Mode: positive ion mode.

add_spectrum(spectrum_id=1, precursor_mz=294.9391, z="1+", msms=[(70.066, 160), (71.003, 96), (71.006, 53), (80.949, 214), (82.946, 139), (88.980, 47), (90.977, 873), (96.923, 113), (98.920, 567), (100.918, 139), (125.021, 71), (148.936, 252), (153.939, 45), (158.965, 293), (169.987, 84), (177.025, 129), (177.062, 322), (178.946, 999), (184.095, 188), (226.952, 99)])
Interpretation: Reads as inorganic or metal-containing ion. (p = 0.80). tR 15 s.

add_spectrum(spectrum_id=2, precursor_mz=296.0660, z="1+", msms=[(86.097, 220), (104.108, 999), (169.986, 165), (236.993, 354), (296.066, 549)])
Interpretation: [M+K]+ of C8H20NO6P, probably Glycero-3-phosphocholine, C[N+](C)(C)CCOP(=O)([O-])OCC(O)CO. (p = 0.79). tR 16 s.
Chance of each structure for C8H20NO6P [M+K]+: Glycero-3-phosphocholine, C[N+](C)(C)CCOP(=O)([O-])OCC(O)CO: 0.79; something else: 0.21
Peaks: m/z 296.066 C8H20KNO6P+ (precursor); m/z 236.993 C5H11KO6P+ (*CCOP(=O)([O-])OCC(O)CO); m/z 104.108 C5H14NO+ choline; m/z 86.097 C5H12N+

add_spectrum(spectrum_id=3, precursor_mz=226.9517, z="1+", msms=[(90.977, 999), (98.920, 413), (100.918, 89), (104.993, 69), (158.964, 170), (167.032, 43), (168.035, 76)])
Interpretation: Probably not a sample metabolite as such: salt cluster ion, C3HO4F3Na3+. (p = 0.97). tR 16 s.

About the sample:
Organism or sample type: Mus musculus
Instrument: Q Exactive Plus
Study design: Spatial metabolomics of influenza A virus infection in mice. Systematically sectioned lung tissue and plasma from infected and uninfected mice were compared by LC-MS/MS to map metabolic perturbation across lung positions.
Sample metadata: extract: methanol-water then dichloromethane-methanol; health: healthy; treatment: uninfected control; latitude and longitude as deposited: 35.19 N, 97.44 W; method: C8 reverse phase, positive polarity, ddMS2, Q Exactive Plus; material: plasma
Project: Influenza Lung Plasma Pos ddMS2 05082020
